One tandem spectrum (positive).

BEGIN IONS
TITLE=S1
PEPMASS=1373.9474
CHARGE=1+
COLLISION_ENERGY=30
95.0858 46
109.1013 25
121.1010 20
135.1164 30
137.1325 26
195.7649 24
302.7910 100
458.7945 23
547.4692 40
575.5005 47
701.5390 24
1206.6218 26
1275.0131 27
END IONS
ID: Not annotated. Elutes at 1127 s.

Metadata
Instrument: Thermo Q Exactive HF-X Orbitrap
Study design: Hep3B liver cells expressing wild type or I148M mutant PNPLA3 were grown with or without oleic acid to study effects on the cellular lipidome. The design crosses genotype with oleic acid supplementation, with three biological replicates and technical injections each.
Sample metadata: method: data-dependent MS2, positive mode; run type: pooled QC; chromatography: Reversed phase; Thermo Accucore C30 (150 x 2.1mm,2.6um); material: Hep3B Cells
Title: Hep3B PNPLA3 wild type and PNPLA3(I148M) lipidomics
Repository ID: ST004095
